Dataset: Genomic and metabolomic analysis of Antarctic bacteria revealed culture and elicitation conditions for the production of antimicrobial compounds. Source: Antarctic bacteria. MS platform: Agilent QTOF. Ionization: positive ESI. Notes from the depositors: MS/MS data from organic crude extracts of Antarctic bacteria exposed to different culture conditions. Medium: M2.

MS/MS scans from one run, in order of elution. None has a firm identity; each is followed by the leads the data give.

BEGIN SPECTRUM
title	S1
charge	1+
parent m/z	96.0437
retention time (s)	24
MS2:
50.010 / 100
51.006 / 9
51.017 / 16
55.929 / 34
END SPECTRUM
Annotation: Tentative composition C5H6NO+. A better scan would help confirm this. Much of the strong signal is not assigned to this ion.

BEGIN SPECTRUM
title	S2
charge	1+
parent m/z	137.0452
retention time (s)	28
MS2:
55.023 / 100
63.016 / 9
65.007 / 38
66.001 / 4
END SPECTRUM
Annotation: Tentative composition C5H5N4O+. Much of the strong signal is not assigned to this ion.

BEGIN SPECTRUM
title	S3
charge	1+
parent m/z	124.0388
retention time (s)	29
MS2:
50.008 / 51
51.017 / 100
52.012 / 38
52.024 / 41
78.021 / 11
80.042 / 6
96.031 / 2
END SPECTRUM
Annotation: Ion formula C6H6NO2+; adduct and structure open. A better scan would help confirm this. Much of the strong signal is not assigned to this ion.

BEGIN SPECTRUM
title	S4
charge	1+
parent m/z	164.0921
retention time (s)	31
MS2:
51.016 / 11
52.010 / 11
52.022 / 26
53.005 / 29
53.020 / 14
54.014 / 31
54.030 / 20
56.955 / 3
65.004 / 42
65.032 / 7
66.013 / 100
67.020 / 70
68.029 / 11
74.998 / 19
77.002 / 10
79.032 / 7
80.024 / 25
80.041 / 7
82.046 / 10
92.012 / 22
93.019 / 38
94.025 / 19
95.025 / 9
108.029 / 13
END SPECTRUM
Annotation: Ion formula C7H10N5+; adduct and structure open. A better scan would help confirm this. Much of the strong signal is not assigned to this ion.

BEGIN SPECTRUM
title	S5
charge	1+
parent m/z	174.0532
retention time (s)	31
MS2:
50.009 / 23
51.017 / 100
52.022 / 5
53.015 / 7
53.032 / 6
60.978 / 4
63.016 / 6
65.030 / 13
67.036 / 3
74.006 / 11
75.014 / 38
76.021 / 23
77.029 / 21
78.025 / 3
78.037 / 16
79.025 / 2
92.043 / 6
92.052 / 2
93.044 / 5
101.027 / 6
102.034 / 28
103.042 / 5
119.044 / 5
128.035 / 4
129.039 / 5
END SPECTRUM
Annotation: Tentative composition C8H9NNaO2+. Another ion of the same compound would help confirm this. Much of the strong signal is not assigned to this ion.

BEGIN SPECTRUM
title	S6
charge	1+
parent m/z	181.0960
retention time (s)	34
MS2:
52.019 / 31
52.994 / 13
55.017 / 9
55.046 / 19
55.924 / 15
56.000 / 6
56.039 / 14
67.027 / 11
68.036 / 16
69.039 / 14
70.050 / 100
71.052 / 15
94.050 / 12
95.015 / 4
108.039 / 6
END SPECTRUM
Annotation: Tentative composition C9H13N2O2+. A better scan would help confirm this. Much of the strong signal is not assigned to this ion.

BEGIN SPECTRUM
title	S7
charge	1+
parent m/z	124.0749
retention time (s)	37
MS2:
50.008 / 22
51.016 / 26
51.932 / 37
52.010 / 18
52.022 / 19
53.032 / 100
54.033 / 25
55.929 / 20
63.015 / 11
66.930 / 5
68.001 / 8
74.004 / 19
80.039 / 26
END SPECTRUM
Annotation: Ion formula C7H10NO+; adduct and structure open. A better scan would help confirm this. Much of the strong signal is not assigned to this ion.

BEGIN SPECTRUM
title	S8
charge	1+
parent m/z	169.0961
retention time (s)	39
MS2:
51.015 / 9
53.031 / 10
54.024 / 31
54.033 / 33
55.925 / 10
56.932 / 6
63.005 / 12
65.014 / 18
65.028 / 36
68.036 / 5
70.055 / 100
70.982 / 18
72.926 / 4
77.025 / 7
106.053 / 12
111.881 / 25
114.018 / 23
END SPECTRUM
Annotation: Tentative composition C8H13N2O2+. A better scan would help confirm this. Much of the strong signal is not assigned to this ion.

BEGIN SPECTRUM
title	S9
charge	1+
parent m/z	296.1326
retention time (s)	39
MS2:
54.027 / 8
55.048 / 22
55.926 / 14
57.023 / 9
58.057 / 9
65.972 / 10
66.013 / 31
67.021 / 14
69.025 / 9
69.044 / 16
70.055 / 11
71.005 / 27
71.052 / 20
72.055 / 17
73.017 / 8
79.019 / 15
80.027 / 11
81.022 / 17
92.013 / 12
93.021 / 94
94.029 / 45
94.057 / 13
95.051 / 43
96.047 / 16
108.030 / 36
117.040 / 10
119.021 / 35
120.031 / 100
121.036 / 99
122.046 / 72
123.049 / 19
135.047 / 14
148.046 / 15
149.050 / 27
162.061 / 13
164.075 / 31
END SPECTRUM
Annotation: [M+H]+ of C12H17N5O4, probably N6,N6-Dimethyladenosine, CN(C)c1ncnc2c1ncn2C1OC(CO)C(O)C1O. A better scan would help confirm this.
Fragment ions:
  94.029 C5H4NO+
  79.019 C5H3O+
  69.044 C3H5N2+
Candidates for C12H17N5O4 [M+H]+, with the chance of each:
  N6,N6-Dimethyladenosine, CN(C)c1ncnc2c1ncn2C1OC(CO)C(O)C1O (0.85)
  not listed (0.15)

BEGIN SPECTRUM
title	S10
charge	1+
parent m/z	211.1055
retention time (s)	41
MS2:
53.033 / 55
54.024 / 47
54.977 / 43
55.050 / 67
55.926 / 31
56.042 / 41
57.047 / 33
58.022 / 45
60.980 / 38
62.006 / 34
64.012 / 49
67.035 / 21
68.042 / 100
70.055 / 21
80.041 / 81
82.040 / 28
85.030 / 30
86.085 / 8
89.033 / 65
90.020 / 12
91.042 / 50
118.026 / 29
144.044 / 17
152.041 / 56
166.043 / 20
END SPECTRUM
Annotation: Tentative composition C10H15N2O3+. A better scan would help confirm this. Much of the strong signal is not assigned to this ion.

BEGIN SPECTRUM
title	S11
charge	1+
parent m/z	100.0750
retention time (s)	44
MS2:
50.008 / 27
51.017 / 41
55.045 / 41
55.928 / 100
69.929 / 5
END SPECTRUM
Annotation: Tentative composition C5H10NO+. Much of the strong signal is not assigned to this ion.

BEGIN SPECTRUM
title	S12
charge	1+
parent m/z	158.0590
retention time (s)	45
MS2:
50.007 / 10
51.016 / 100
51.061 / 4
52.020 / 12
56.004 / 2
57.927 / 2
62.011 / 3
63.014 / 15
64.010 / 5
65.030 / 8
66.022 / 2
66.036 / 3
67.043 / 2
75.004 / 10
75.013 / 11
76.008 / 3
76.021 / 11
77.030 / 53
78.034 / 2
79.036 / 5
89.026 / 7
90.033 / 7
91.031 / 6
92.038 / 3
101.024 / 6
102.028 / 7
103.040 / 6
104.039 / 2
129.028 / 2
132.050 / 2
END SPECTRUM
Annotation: Tentative composition C10H8NO+. A better scan would help confirm this. Much of the strong signal is not assigned to this ion.

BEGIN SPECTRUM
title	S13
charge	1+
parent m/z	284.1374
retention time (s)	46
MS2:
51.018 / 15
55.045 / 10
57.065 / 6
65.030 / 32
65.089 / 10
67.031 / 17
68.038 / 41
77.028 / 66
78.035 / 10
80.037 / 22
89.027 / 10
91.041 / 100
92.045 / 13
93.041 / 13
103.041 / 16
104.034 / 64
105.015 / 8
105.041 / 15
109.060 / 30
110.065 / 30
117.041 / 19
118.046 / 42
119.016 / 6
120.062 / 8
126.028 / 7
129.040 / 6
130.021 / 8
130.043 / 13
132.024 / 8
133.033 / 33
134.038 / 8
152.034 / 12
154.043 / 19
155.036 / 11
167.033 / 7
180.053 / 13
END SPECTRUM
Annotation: Ion formula C16H18N3O2+; adduct and structure open. A better scan would help confirm this. Much of the strong signal is not assigned to this ion.

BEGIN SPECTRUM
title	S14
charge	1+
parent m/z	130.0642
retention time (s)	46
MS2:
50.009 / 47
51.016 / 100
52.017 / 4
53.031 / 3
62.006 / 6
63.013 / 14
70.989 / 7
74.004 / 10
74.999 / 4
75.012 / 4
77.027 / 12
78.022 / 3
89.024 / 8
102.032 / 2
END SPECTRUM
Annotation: Tentative composition C9H8N+. Much of the strong signal is not assigned to this ion.

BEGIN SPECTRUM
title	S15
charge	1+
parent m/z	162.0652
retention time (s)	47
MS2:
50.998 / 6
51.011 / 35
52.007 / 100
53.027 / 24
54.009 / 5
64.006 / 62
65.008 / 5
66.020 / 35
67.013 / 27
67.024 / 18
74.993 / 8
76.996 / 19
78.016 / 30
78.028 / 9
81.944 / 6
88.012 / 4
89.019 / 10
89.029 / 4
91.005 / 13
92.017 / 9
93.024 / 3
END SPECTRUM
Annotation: Likely formula C8H7N3O ([M+H]+, ion C8H8N3O+). A better scan would help confirm this.
Candidates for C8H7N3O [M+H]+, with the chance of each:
  1-([1,2,4]triazolo[1,5-a]pyridin-2-yl)ethanone, CC(=O)c1nc2ccccn2n1 (0.13)
  not listed (0.87)

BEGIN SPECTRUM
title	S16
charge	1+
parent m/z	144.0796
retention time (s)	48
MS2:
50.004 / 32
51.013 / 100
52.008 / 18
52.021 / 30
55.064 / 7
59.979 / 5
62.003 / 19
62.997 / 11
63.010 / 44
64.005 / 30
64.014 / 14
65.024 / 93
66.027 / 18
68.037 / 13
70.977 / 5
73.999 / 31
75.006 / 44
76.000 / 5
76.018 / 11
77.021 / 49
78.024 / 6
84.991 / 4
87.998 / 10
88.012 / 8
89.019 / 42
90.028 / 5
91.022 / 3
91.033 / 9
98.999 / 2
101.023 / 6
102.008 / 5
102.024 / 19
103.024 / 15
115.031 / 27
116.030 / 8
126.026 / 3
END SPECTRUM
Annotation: Ion formula C10H10N+; adduct and structure open. A better scan would help confirm this. Much of the strong signal is not assigned to this ion.
